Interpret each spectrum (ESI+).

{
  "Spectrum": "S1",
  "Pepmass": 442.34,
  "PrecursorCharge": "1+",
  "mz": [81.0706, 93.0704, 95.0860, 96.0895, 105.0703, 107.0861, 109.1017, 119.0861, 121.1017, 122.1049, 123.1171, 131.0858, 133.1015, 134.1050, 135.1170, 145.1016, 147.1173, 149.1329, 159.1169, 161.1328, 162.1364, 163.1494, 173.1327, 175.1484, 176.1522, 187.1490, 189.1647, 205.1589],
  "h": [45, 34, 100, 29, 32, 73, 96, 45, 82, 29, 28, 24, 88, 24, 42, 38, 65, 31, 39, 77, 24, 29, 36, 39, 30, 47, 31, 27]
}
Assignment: The ion is C29H45O3+. What was isolated is the M+1 isotope of that ion. RT 5.0 min.

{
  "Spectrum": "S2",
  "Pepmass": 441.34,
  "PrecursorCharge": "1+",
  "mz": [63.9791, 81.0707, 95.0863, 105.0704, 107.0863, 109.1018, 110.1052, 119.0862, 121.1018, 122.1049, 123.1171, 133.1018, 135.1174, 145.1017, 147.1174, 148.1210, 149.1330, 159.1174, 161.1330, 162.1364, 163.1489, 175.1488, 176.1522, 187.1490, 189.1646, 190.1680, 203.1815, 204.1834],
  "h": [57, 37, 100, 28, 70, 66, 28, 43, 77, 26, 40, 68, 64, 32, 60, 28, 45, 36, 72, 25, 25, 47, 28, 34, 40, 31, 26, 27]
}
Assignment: Low-mass fragments fit 119.0862 C9H11+, 109.1018 C8H13+, 107.0863 C8H11+, 105.0704 C8H9+, 95.0863 C7H11+, 81.0707 C6H9+. RT 5.0 min.

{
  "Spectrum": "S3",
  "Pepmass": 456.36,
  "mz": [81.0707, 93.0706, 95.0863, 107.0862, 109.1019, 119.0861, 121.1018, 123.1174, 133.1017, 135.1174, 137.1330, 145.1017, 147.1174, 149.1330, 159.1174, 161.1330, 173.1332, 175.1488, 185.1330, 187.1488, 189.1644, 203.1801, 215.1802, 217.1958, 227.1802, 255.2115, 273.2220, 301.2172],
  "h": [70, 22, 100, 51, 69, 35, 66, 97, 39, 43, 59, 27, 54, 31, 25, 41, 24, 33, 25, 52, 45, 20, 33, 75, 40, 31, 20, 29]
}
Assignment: Low-mass fragments fit 137.1330 C10H17+, 119.0861 C9H11+, 109.1019 C8H13+, 107.0862 C8H11+, 95.0863 C7H11+, 93.0706 C7H9+, 81.0707 C6H9+. RT 5.0 min.

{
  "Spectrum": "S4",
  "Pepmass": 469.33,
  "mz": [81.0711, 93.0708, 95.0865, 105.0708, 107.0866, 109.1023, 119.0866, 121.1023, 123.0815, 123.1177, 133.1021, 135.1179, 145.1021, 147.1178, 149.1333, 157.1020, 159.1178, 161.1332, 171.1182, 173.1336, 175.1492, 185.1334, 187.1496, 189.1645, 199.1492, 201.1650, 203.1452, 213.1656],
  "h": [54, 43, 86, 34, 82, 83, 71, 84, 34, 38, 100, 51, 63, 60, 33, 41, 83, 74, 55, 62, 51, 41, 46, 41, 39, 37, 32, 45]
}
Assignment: Low-mass fragments fit 157.1020 C12H13+, 105.0708 C8H9+, 93.0708 C7H9+. RT 5.0 min.

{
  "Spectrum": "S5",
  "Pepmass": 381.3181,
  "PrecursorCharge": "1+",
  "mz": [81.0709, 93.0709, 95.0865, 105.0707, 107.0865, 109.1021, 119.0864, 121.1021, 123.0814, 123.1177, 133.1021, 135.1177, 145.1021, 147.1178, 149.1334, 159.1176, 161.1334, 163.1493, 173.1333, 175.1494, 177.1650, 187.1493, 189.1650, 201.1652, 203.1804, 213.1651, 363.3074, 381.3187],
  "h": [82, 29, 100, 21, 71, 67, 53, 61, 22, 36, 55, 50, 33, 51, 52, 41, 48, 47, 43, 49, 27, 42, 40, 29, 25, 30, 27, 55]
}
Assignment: Low-mass fragments fit 123.0814 C8H11O+, 119.0864 C9H11+, 109.1021 C8H13+, 107.0865 C8H11+, 105.0707 C8H9+, 95.0865 C7H11+. RT 5.0 min.

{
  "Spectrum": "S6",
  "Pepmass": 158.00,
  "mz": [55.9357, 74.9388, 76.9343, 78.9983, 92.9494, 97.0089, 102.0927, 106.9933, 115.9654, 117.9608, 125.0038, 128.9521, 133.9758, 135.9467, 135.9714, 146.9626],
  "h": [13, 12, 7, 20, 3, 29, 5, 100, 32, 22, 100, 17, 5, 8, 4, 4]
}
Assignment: Reads as inorganic or metal-containing ion. This scan alone may not settle the call. RT 5.0 min.

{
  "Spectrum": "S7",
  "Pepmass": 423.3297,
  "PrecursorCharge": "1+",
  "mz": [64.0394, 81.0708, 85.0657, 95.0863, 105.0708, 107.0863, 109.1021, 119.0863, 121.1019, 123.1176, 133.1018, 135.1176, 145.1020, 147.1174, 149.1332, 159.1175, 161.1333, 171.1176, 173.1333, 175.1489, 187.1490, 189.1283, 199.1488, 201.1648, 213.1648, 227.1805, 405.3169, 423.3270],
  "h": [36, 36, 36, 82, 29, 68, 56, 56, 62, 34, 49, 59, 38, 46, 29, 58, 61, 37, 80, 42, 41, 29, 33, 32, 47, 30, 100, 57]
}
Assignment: Low-mass fragments fit 171.1176 C13H15+, 119.0863 C9H11+, 109.1021 C8H13+, 107.0863 C8H11+, 105.0708 C8H9+, 95.0863 C7H11+, 85.0657 C5H9O+. RT 5.0 min.

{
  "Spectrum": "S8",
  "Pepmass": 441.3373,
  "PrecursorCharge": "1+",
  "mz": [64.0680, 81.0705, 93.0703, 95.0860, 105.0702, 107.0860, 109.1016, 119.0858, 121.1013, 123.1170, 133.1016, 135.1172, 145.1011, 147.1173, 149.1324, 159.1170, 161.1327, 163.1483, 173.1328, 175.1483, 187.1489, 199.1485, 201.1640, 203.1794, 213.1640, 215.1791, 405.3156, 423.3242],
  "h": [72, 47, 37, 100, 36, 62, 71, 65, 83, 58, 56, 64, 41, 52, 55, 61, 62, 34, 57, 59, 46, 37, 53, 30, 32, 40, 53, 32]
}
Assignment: Low-mass fragments fit 119.0858 C9H11+, 109.1016 C8H13+, 107.0860 C8H11+, 105.0702 C8H9+, 95.0860 C7H11+, 93.0703 C7H9+, 81.0705 C6H9+. RT 5.0 min.

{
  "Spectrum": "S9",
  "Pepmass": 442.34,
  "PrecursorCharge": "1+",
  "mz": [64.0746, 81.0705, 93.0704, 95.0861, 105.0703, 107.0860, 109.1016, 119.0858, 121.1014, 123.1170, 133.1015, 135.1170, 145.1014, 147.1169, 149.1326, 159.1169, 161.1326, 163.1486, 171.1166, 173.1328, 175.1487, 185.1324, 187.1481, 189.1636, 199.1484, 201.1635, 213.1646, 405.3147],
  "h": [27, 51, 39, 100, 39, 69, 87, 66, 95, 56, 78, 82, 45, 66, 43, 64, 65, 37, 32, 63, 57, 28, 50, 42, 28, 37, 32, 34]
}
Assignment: The ion is C29H45O3+. What was isolated is the M+1 isotope of that ion. RT 5.0 min.

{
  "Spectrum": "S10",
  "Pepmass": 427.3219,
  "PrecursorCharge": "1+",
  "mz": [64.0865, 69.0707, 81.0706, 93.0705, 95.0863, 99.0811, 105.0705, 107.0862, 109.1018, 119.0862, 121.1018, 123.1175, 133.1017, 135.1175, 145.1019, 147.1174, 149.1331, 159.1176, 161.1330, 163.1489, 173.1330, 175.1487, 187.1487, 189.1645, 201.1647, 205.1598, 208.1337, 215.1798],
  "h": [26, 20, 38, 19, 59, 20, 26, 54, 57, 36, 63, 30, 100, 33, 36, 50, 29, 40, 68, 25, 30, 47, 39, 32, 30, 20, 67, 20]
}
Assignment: Low-mass fragments fit 119.0862 C9H11+, 109.1018 C8H13+, 107.0862 C8H11+, 105.0705 C8H9+, 99.0811 C6H11O+, 95.0863 C7H11+, 93.0705 C7H9+, 81.0706 C6H9+, 69.0707 C5H9+. RT 5.0 min.

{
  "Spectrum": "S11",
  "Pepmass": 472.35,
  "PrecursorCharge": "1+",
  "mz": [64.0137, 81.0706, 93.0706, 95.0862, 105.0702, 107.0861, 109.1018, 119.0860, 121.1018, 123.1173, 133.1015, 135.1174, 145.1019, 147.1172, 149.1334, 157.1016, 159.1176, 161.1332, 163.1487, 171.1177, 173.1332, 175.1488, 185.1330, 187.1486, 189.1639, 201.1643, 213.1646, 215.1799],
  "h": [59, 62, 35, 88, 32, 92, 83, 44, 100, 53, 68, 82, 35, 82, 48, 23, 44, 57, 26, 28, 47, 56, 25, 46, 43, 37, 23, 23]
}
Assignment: C30H47O4+; most likely C30H46O4 as [M+H]+. No structure assigned. What was isolated is the M+1 isotope of that ion. RT 5.1 min.

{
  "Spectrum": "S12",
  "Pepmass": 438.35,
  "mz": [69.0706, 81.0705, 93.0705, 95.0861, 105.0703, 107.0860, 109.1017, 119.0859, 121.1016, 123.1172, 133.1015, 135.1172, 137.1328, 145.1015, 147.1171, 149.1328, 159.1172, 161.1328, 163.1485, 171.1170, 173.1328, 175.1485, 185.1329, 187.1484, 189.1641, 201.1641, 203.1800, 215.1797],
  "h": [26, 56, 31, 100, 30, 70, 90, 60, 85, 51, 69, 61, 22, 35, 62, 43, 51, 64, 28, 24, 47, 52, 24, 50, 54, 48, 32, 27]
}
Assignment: Low-mass fragments fit 171.1170 C13H15+, 137.1328 C10H17+, 119.0859 C9H11+, 109.1017 C8H13+, 107.0860 C8H11+, 105.0703 C8H9+, 95.0861 C7H11+, 93.0705 C7H9+, 81.0705 C6H9+, 69.0706 C5H9+. RT 5.1 min.

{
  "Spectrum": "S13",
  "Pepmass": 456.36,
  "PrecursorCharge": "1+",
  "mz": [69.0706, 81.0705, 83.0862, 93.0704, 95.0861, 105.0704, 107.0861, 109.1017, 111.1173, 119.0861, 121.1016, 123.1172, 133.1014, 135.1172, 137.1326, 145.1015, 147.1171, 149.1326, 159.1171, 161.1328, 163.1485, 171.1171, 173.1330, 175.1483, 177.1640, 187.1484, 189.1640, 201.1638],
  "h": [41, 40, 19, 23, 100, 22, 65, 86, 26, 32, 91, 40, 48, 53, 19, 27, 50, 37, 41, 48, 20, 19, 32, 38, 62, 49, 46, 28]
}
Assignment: Low-mass fragments fit 171.1171 C13H15+, 137.1326 C10H17+, 119.0861 C9H11+, 111.1173 C8H15+, 109.1017 C8H13+, 107.0861 C8H11+, 105.0704 C8H9+, 95.0861 C7H11+, 93.0704 C7H9+, 83.0862 C6H11+, 81.0705 C6H9+, 69.0706 C5H9+. RT 5.1 min.

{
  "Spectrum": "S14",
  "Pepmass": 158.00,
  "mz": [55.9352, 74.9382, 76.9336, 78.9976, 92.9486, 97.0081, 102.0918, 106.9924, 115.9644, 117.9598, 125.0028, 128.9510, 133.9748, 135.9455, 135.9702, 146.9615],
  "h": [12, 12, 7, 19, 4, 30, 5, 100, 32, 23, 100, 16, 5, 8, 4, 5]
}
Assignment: Reads as inorganic or metal-containing ion. This scan alone may not settle the call. RT 5.1 min.

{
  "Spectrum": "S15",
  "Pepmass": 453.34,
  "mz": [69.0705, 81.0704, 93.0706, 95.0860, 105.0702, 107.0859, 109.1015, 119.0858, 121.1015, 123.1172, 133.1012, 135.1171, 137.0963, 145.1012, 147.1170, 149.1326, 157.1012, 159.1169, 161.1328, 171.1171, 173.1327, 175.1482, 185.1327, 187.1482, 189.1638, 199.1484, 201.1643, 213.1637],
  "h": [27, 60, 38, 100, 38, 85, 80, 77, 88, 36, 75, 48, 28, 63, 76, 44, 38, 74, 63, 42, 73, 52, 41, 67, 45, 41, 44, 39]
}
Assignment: Low-mass fragments fit 171.1171 C13H15+, 157.1012 C12H13+, 137.0963 C9H13O+, 119.0858 C9H11+, 109.1015 C8H13+, 107.0859 C8H11+, 105.0702 C8H9+, 95.0860 C7H11+, 93.0706 C7H9+, 81.0704 C6H9+, 69.0705 C5H9+. RT 5.1 min.

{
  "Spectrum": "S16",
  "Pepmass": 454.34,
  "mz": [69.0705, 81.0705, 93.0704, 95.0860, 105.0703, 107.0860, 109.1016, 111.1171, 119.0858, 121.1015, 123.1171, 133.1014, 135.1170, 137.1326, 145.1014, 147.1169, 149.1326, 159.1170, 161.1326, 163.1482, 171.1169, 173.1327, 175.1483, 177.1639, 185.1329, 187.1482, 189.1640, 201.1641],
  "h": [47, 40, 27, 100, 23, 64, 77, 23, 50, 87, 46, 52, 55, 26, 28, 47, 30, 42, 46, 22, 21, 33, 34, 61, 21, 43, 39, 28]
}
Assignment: The ion is C30H45O3+. What was isolated is the M+1 isotope of that ion. RT 5.1 min.

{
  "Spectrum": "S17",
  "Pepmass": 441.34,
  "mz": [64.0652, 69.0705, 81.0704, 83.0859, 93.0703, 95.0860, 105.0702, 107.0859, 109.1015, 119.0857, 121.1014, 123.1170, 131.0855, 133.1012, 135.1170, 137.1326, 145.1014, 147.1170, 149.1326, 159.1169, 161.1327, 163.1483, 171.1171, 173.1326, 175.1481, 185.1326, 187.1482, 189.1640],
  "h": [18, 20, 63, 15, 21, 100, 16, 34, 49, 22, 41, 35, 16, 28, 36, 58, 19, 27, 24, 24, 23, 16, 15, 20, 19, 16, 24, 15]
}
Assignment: Low-mass fragments fit 171.1171 C13H15+, 137.1326 C10H17+, 131.0855 C10H11+, 119.0857 C9H11+, 109.1015 C8H13+, 107.0859 C8H11+, 105.0702 C8H9+, 95.0860 C7H11+, 93.0703 C7H9+, 83.0859 C6H11+, 81.0704 C6H9+, 69.0705 C5H9+. RT 5.1 min.

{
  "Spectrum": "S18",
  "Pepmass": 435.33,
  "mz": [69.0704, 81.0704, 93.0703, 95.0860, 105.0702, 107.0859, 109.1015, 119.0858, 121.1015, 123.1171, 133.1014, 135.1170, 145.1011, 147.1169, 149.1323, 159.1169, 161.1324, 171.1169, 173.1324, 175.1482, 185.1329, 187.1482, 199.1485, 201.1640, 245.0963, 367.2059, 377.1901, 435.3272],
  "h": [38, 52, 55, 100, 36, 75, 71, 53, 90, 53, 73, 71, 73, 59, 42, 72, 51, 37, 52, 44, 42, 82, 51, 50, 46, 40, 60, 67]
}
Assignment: Low-mass fragments fit 171.1169 C13H15+, 119.0858 C9H11+, 109.1015 C8H13+, 107.0859 C8H11+, 105.0702 C8H9+, 95.0860 C7H11+, 93.0703 C7H9+, 81.0704 C6H9+, 69.0704 C5H9+. RT 5.1 min.

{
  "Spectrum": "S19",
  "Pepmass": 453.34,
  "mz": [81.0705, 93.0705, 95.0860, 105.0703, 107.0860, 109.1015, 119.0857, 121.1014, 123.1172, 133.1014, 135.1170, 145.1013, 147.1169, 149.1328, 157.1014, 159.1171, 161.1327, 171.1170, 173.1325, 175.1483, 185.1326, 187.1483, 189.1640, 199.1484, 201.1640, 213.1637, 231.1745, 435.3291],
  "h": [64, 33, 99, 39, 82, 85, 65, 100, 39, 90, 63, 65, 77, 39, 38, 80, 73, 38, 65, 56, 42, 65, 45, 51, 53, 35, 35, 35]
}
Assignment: Low-mass fragments fit 171.1170 C13H15+, 157.1014 C12H13+, 119.0857 C9H11+, 109.1015 C8H13+, 107.0860 C8H11+, 105.0703 C8H9+, 95.0860 C7H11+, 93.0705 C7H9+, 81.0705 C6H9+. RT 5.1 min.

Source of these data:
Organism: Euphorbiaceae
MS platform: Q-Exactive Plus
Preparation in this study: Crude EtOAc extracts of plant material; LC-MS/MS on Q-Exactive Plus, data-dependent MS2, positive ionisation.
This injection: material: plant crude extract; extract: ethyl acetate; setting: New Caledonia; method: Q-Exactive Plus, ddMS2, positive mode
Title: New Caledonian Euphorbiaceae part2
